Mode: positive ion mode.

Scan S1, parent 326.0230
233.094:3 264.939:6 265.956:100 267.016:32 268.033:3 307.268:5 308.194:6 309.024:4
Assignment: Reads as inorganic or metal-containing ion. A better scan would help confirm this. Confidence 0.78. Retention 85.1 min.

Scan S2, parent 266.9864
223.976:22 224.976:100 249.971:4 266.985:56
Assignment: Reads as inorganic or metal-containing ion. Confidence 0.80. Retention 85.0 min.

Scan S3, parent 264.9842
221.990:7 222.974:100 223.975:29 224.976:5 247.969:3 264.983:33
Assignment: Reads as inorganic or metal-containing ion. Confidence 0.80. Retention 85.1 min.

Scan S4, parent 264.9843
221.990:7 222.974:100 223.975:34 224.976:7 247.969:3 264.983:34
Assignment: Reads as inorganic or metal-containing ion. Confidence 0.80. Retention 84.0 min.

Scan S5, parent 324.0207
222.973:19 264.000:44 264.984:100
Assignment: Reads as inorganic or metal-containing ion. A better scan would help confirm this. Confidence 0.75. Retention 84.2 min.

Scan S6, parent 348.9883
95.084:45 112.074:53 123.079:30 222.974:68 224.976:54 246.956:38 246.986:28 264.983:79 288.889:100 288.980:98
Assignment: Reads as inorganic or metal-containing ion. Confidence 0.80. Retention 84.7 min.

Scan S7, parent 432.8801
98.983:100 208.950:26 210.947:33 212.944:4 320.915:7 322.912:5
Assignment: Reads as inorganic or metal-containing ion. Confidence 0.80. Retention 84.3 min.

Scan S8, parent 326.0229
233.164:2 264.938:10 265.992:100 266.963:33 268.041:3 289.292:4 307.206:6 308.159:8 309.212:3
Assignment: Reads as inorganic or metal-containing ion. A better scan would help confirm this. Confidence 0.78. Retention 84.1 min.

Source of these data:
Species: Homo sapiens
Mass spectrometer: LTQ Orbitrap Velos
Preparation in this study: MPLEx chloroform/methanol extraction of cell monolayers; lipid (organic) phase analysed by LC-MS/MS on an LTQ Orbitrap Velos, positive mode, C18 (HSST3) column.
Run details: method: lipidomics LC-MS/MS, positive mode, C18 column, LTQ Orbitrap Velos; material: cultured lung cells, lipid extract; treatment: pandemic H1N1 influenza virus (Cal04); time: 0 h; extract: MPLEx chloroform/methanol, organic phase (lipids); strain: Calu-3
Title: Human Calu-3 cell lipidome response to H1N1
